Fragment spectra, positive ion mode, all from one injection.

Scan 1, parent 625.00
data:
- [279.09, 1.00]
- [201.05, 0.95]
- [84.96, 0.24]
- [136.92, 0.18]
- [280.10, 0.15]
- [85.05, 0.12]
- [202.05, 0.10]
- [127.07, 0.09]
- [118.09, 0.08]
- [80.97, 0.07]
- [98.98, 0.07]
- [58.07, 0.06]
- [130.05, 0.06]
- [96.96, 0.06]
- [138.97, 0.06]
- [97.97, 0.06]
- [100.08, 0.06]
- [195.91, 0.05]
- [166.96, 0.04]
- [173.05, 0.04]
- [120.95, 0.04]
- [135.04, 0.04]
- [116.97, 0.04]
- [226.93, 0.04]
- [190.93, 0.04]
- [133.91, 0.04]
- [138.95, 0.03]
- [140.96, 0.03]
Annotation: Likely inorganic or metal-containing ion. A better scan would help confirm this. (p = 0.78). RT 27 s.

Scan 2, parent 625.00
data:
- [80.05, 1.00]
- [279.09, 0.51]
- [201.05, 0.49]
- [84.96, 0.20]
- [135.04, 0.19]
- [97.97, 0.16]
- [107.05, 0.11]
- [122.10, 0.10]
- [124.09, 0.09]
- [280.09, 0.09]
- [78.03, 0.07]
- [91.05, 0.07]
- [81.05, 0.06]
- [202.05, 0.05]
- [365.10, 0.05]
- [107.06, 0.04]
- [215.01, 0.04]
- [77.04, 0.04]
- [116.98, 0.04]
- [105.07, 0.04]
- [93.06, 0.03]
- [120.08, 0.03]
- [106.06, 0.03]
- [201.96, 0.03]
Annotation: Likely inorganic or metal-containing ion. A better scan would help confirm this. (p = 0.78). RT 28 s.

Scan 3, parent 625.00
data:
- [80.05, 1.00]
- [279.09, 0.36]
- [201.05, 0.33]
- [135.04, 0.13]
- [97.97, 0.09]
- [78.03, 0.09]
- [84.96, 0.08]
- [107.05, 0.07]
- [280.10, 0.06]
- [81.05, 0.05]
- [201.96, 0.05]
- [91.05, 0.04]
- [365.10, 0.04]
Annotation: Likely inorganic or metal-containing ion. A better scan would help confirm this. (p = 0.78). RT 28 s.

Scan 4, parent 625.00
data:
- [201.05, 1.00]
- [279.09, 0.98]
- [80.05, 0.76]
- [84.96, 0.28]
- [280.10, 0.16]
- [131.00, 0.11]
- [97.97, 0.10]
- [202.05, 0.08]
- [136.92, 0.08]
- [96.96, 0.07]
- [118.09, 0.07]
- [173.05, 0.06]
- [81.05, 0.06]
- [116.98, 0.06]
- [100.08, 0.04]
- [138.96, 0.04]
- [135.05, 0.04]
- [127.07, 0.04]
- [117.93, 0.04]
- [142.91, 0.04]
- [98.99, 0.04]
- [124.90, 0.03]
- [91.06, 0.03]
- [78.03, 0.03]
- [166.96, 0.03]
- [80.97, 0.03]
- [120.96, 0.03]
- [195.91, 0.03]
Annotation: Likely inorganic or metal-containing ion. A better scan would help confirm this. (p = 0.78). RT 27 s.

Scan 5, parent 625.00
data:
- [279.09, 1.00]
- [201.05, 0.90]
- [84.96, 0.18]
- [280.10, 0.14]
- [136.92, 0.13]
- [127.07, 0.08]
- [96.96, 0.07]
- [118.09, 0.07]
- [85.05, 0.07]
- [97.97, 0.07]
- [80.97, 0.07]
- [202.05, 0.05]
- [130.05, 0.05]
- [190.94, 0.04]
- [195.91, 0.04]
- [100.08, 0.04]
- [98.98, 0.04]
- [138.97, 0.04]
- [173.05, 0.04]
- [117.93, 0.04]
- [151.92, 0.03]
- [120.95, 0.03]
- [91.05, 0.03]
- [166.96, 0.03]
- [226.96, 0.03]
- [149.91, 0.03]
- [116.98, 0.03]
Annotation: Likely inorganic or metal-containing ion. A better scan would help confirm this. (p = 0.78). RT 27 s.

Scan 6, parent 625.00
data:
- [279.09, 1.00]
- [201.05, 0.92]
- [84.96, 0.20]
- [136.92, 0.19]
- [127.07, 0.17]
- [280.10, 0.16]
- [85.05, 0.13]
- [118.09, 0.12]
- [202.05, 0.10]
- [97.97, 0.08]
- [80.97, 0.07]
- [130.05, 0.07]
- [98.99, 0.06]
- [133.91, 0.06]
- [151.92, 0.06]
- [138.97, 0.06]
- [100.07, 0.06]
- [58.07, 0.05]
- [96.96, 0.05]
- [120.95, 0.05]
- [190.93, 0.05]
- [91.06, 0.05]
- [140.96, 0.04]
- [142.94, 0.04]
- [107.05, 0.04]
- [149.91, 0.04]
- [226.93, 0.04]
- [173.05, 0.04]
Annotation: Likely inorganic or metal-containing ion. A better scan would help confirm this. (p = 0.78). RT 27 s.

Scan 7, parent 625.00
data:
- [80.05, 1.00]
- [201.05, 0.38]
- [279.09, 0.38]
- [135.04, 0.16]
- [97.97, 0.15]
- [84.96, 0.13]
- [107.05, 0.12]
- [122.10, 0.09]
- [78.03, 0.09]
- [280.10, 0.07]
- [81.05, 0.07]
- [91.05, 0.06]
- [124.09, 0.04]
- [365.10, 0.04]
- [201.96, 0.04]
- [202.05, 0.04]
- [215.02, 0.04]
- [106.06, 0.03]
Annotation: Likely inorganic or metal-containing ion. A better scan would help confirm this. (p = 0.78). RT 28 s.

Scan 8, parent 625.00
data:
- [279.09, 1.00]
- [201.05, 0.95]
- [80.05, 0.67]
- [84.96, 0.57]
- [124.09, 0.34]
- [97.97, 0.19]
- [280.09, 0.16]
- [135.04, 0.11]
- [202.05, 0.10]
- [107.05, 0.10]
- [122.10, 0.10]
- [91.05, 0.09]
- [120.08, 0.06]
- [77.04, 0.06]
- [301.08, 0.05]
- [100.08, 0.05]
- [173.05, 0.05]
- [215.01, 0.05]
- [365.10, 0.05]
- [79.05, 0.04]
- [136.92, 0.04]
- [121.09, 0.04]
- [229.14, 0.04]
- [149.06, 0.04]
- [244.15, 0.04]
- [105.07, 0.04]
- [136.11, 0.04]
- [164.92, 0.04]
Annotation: Likely inorganic or metal-containing ion. A better scan would help confirm this. (p = 0.78). RT 29 s.

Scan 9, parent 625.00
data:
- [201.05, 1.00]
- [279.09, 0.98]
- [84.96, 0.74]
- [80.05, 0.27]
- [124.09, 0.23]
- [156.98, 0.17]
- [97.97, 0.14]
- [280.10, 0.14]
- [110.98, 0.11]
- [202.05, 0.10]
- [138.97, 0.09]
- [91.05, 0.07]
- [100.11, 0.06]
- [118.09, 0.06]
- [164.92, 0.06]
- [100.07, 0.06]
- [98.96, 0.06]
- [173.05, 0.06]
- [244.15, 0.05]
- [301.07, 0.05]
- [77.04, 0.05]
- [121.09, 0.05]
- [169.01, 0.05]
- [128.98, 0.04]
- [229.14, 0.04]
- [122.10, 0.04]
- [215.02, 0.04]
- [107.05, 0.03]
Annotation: Likely inorganic or metal-containing ion. A better scan would help confirm this. (p = 0.78). RT 29 s.

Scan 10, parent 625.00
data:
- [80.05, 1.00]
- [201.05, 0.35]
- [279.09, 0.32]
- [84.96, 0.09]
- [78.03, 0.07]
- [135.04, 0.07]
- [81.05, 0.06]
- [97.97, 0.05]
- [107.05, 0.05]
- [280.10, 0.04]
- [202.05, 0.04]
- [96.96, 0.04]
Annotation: Likely inorganic or metal-containing ion. A better scan would help confirm this. (p = 0.78). RT 28 s.

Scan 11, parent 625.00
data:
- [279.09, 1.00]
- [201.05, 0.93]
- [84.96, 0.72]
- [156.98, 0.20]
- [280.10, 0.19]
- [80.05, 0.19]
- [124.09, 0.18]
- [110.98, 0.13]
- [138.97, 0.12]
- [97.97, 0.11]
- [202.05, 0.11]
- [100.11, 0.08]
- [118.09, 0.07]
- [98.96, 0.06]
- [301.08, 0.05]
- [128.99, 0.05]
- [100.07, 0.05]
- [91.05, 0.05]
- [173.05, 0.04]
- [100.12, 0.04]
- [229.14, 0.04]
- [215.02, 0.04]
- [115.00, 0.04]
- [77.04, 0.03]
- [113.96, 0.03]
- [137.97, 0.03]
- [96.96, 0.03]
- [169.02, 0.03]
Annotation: Likely inorganic or metal-containing ion. A better scan would help confirm this. (p = 0.78). RT 30 s.

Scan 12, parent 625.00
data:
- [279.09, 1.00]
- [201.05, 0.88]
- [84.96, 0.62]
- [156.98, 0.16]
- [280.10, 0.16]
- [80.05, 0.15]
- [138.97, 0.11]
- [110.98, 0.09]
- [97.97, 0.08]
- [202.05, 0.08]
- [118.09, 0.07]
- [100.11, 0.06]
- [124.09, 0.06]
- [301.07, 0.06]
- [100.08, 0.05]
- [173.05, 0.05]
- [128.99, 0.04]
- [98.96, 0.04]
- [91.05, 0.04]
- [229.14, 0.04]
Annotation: Likely inorganic or metal-containing ion. A better scan would help confirm this. (p = 0.78). RT 30 s.

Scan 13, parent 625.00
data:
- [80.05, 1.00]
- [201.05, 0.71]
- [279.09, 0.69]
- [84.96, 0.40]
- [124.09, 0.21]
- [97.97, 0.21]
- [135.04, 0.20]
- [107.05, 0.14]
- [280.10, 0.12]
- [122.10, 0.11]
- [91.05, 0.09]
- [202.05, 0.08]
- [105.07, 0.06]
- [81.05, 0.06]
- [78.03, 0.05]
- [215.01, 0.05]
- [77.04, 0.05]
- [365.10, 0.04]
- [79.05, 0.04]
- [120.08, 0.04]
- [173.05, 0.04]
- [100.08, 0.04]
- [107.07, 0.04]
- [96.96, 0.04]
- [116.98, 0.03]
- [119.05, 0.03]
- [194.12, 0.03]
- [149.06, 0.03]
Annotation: Likely inorganic or metal-containing ion. A better scan would help confirm this. (p = 0.78). RT 29 s.

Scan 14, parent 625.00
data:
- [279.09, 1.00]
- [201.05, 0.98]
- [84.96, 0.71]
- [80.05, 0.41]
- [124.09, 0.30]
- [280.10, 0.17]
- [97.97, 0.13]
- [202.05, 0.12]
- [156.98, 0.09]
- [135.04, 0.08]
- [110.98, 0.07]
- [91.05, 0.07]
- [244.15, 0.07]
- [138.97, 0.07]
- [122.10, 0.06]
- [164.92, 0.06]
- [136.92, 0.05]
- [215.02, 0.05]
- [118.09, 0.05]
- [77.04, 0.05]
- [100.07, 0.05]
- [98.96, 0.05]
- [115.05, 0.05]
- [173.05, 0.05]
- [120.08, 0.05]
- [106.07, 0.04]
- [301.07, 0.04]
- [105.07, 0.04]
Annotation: Likely inorganic or metal-containing ion. A better scan would help confirm this. (p = 0.78). RT 29 s.

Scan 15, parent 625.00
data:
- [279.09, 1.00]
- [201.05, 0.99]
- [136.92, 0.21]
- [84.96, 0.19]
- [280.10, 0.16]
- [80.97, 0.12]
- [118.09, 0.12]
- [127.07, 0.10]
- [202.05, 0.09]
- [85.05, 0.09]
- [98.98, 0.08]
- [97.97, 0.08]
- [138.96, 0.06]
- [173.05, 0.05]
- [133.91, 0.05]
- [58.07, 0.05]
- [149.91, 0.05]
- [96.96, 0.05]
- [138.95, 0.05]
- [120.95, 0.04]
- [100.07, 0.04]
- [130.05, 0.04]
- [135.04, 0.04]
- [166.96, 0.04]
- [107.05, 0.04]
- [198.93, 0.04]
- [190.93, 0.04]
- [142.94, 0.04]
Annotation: Likely inorganic or metal-containing ion. A better scan would help confirm this. (p = 0.78). RT 26 s.

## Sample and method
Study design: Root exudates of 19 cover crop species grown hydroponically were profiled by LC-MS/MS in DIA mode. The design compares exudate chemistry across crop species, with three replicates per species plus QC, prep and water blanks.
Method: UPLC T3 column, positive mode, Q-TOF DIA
Run type: blank
Dataset: CoverCrop RootExudates LCMS/MS DIA
Keywords: cover crops, root exudates
